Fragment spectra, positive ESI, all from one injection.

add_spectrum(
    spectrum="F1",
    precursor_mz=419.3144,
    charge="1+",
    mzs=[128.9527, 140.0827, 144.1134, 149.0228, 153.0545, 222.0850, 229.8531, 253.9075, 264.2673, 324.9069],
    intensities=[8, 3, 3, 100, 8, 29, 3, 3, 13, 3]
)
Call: Likely formula C26H42O4 ([M+H]+, ion C26H43O4+). Observed at 42.1 min.
Possible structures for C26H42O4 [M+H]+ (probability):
Diisononyl phthalate, CC(C)CCCCCCOC(=O)c1ccccc1C(=O)OCCCCCCC(C)C: 16%
Octyl decyl phthalate, CCCCCCCCCCOC(=O)c1ccccc1C(=O)OCCCCCCCC: 5%
2-O-(5-methylhexyl) 1-O-undecyl benzene-1,2-dicarboxylate, CCCCCCCCCCCOC(=O)c1ccccc1C(=O)OCCCCC(C)C: 3%
Dinonyl phthalate, CCCCCCCCCOC(=O)c1ccccc1C(=O)OCCCCCCCCC: 3%
not listed: 73%
Assigned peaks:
149.0228 C8H5O3+
153.0545 C8H9O3+

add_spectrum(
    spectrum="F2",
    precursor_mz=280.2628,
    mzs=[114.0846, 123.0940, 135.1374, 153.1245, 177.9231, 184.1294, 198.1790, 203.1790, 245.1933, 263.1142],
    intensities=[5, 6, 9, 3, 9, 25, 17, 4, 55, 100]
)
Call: The ion is C18H34NO+. This scan alone may not settle the call. Some main peaks are unassigned, so the spectrum may be mixed. Observed at 42.2 min.

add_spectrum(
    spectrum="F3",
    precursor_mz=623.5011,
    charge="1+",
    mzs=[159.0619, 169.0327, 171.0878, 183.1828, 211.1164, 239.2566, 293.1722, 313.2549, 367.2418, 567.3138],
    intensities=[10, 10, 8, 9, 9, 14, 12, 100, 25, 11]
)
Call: The ion is C41H67O4+. This scan alone may not settle the call. Observed at 42.2 min.

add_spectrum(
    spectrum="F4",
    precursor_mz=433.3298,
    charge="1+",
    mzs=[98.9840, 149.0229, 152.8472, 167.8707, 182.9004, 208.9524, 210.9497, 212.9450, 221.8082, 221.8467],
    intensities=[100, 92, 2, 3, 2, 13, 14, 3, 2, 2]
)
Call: Tentative composition C27H45O4+. Some main peaks are unassigned, so the spectrum may be mixed. Observed at 42.3 min.

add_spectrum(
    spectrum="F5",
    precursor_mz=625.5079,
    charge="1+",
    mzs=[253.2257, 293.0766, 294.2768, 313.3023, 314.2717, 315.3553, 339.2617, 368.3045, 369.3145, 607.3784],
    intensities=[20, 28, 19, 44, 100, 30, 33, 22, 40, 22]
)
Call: Tentative composition C41H67O4+. What was isolated is the M+2 isotope of that ion. Observed at 42.6 min.

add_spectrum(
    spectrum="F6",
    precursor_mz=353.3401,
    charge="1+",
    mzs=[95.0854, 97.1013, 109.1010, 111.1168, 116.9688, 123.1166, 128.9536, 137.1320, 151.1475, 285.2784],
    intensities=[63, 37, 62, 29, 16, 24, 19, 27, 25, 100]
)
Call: Likely formula C23H44O2 ([M+H]+, ion C23H45O2+). Observed at 42.6 min.
Assigned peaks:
95.0854 C7H11+
97.1013 C7H13+
109.1010 C8H13+
111.1168 C8H15+
123.1166 C9H15+
137.1320 C10H17+
151.1475 C11H19+
285.2784 C18H37O2+ (C5H8 lost)

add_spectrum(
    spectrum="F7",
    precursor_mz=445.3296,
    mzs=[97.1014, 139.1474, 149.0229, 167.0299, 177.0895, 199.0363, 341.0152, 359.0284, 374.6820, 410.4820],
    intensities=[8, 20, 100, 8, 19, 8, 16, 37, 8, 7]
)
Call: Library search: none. No confident formula. Fragments with one fitting formula: 139.1474 C10H19+, 97.1014 C7H13+. Observed at 42.9 min.

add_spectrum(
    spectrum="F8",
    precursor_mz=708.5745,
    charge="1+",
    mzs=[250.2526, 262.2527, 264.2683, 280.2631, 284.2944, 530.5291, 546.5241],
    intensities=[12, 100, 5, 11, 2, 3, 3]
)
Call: Probably HexCer 36:2;O2, C42H79NO8, as [M+H-H2O]+. Observed at 43.0 min.
Assigned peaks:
250.2526 C17H32N+
262.2527 C18H32N+
264.2683 C18H34N+
280.2631 C18H34NO+

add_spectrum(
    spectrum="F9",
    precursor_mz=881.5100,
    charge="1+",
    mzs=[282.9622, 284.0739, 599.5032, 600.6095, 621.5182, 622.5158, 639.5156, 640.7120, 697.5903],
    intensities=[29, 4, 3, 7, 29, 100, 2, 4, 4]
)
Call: Likely formula C45H79O13P ([M+Na]+, ion C45H79NaO13P+). Class: Glycerophospholipids. This scan alone may not settle the call. Observed at 43.9 min.

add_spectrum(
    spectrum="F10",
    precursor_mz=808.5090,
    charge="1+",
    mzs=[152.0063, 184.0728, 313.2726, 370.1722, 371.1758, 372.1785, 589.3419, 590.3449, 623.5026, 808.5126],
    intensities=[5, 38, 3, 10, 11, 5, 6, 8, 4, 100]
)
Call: Probably PS 38:6, C44H74NO10P, as [M+H]+. Observed at 44.0 min.
Assigned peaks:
184.0728 C5H15NO4P+
313.2726 C19H37O3+
371.1758 C22H28O3P+
590.3449 C29H53NO9P+
808.5126 C44H75NO10P+ precursor

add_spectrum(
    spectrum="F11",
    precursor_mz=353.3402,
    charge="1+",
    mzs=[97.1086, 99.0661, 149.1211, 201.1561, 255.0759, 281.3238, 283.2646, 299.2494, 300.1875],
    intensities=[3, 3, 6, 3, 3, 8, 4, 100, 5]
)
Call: Tentative composition C23H45O2+. This scan alone may not settle the call. Some main peaks are unassigned, so the spectrum may be mixed. Observed at 44.3 min.

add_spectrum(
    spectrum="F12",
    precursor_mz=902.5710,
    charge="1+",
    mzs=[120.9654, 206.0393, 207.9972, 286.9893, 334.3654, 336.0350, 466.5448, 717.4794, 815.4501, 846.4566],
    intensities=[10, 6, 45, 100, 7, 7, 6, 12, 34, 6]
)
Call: Probably PI 38:5, C47H81O13P, as [M+NH4]+. Another ion of the same compound would help confirm this. Observed at 44.5 min.
Assigned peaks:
336.0350 C14H10NO9+

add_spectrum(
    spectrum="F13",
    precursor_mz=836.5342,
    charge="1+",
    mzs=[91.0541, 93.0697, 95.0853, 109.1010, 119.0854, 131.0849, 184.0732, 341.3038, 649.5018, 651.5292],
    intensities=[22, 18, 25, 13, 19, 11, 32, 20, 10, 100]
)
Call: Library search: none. No confident formula. Fragments with one fitting formula: 131.0849 C10H11+, 119.0854 C9H11+, 109.1010 C8H13+, 95.0853 C7H11+, 93.0697 C7H9+, 91.0541 C7H7+. Possible markers: 91.0541 (benzyl or tropylium). Observed at 44.5 min.

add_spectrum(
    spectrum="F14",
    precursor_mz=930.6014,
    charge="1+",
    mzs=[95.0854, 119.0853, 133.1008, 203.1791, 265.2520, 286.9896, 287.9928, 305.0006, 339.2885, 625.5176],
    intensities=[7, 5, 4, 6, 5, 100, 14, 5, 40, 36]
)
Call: A weak lead: PI 40:5, C49H85O13P, [M+NH4]+. Observed at 44.8 min.
Assigned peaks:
95.0854 C7H11+
119.0853 C9H11+
133.1008 C10H13+
203.1791 C15H23+
265.2520 C18H33O+
339.2885 C21H39O3+

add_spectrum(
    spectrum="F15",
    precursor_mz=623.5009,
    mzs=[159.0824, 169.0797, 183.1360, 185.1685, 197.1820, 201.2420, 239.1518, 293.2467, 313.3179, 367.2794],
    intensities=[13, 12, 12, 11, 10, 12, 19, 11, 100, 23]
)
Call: The ion is C41H67O4+. This scan alone may not settle the call. Some main peaks are unassigned, so the spectrum may be mixed. Observed at 45.6 min.

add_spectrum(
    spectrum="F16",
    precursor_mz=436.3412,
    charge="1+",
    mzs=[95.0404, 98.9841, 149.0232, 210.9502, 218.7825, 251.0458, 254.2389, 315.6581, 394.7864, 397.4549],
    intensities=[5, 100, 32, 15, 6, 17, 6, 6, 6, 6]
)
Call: Tentative composition C26H46NO4+. Some main peaks are unassigned, so the spectrum may be mixed. Observed at 45.9 min.

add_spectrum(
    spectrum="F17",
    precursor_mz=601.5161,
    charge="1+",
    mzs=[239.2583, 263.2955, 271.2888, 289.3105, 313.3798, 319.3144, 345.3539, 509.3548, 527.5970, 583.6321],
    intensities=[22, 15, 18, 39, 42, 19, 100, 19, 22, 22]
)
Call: The ion is C39H69O4+. This scan alone may not settle the call. Observed at 46.4 min.

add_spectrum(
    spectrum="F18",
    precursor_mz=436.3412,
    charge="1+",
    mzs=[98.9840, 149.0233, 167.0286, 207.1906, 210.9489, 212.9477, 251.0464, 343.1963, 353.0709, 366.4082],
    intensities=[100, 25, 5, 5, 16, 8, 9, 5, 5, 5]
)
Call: Tentative composition C26H46NO4+. Some main peaks are unassigned, so the spectrum may be mixed. Observed at 47.0 min.

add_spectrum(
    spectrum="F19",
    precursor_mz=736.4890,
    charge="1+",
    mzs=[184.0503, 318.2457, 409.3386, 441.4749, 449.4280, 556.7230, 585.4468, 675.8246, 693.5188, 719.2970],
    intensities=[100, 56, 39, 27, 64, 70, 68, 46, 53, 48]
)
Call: The ion is C41H71NO8P+. This scan alone may not settle the call. Observed at 47.1 min.

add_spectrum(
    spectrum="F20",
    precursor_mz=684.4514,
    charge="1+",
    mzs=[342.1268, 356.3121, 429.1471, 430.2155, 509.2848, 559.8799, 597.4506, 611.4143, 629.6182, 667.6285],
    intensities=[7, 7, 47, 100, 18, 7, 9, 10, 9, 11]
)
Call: Likely siloxane background ion. This scan alone may not settle the call. Observed at 47.5 min.

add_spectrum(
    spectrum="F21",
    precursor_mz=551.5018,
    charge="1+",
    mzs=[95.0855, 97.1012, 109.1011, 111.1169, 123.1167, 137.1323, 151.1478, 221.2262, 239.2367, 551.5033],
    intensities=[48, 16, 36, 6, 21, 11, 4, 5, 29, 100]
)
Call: The ion is C35H67O4+. Observed at 47.6 min.
Assigned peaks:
95.0855 C7H11+
97.1012 C7H13+
109.1011 C8H13+
111.1169 C8H15+
123.1167 C9H15+
137.1323 C10H17+
151.1478 C11H19+
221.2262 C16H29+
239.2367 C16H31O+
551.5033 C35H67O4+ precursor

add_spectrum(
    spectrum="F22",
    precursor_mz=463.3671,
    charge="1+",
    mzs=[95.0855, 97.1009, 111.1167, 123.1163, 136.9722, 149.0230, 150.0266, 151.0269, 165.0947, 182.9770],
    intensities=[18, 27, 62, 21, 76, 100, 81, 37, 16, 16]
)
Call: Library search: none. No confident formula. Fragments with one fitting formula: 123.1163 C9H15+, 111.1167 C8H15+, 97.1009 C7H13+, 95.0855 C7H11+. Observed at 47.8 min.

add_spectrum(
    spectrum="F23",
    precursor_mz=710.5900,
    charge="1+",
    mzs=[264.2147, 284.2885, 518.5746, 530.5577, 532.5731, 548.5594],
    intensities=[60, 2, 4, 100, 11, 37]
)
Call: The ion is C42H80NO7+. This scan alone may not settle the call. Some main peaks are unassigned, so the spectrum may be mixed. Observed at 47.9 min.

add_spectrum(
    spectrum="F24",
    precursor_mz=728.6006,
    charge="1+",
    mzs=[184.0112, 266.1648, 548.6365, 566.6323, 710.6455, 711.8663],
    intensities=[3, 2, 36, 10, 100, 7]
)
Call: The ion is C42H82NO8+. This scan alone may not settle the call. Some main peaks are unassigned, so the spectrum may be mixed. Observed at 47.9 min.

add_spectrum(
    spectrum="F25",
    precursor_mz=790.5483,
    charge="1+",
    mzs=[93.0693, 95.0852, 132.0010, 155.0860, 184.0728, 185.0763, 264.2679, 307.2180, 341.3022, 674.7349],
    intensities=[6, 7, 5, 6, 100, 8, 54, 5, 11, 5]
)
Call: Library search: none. No confident formula. Fragments with one fitting formula: 155.0860 C12H11+, 95.0852 C7H11+, 93.0693 C7H9+. Observed at 47.9 min.

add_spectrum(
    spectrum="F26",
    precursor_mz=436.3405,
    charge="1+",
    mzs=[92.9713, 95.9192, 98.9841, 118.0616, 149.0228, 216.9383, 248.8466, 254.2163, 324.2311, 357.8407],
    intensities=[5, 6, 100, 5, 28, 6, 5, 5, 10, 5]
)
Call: Tentative composition C26H46NO4+. This scan alone may not settle the call. Some main peaks are unassigned, so the spectrum may be mixed. Observed at 48.0 min.

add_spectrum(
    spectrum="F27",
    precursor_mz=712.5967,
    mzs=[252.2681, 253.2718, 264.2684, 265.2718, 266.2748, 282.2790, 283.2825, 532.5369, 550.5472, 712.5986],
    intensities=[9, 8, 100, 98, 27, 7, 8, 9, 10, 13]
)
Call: Tentative composition C42H80NO7+. What was isolated is the M+2 isotope of that ion. Observed at 48.1 min.

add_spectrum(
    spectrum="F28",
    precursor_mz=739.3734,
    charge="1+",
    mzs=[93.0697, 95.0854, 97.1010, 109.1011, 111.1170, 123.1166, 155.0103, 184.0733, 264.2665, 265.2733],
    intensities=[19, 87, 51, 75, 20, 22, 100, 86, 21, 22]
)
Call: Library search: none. No confident formula. Fragments with one fitting formula: 123.1166 C9H15+, 111.1170 C8H15+, 109.1011 C8H13+, 97.1010 C7H13+, 95.0854 C7H11+, 93.0697 C7H9+. Observed at 48.3 min.

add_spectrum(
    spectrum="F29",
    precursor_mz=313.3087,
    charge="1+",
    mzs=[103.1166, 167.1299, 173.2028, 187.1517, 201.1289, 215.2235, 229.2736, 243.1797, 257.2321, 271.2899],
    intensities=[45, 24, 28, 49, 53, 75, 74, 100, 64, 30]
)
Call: Tentative composition C20H41O2+. Some main peaks are unassigned, so the spectrum may be mixed. Observed at 48.5 min.

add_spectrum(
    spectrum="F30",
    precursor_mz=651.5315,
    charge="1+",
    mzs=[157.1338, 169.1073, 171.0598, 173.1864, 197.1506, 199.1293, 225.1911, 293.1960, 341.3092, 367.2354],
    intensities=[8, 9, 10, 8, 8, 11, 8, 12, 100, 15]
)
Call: The ion is C43H71O4+. This scan alone may not settle the call. Some main peaks are unassigned, so the spectrum may be mixed. Observed at 48.5 min.

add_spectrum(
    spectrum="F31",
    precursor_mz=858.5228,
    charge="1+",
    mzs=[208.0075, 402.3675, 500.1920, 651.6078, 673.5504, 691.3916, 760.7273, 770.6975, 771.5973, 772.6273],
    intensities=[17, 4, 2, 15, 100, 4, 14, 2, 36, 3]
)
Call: Likely formula C46H78NO10P ([M+Na]+, ion C46H78NNaO10P+). This scan alone may not settle the call. Observed at 49.0 min.
Assigned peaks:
673.5504 C44H74NaO3+

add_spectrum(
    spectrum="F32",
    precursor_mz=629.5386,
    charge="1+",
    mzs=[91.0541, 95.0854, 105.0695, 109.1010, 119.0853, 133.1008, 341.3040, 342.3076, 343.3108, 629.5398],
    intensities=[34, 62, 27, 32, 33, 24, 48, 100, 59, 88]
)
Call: Tentative composition C41H71O4+. What was isolated is the M+2 isotope of that ion. Observed at 49.3 min.

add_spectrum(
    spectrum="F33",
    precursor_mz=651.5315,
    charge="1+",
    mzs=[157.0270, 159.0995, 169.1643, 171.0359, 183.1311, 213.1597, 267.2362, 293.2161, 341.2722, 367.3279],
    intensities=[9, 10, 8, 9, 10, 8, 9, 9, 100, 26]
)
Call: The ion is C43H71O4+. This scan alone may not settle the call. Some main peaks are unassigned, so the spectrum may be mixed. Observed at 49.5 min.

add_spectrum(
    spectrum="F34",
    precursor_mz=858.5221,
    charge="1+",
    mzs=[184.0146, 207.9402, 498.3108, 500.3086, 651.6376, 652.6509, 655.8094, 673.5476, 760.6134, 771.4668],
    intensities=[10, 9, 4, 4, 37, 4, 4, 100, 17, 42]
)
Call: The ion is C46H78NNaO10P+. This scan alone may not settle the call. Observed at 50.0 min.

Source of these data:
Organism: Mus musculus
MS platform: LTQ Orbitrap Velos
Preparation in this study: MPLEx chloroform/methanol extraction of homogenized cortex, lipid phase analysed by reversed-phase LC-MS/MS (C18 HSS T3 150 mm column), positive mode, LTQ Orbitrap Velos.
Extract: MPLEx chloroform/methanol, lipid phase
Time: 6 days
Strain: C57BL/6J
Method: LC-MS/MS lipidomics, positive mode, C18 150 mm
Material: brain cortex
Treatment: West Nile virus E218A mutant
Study: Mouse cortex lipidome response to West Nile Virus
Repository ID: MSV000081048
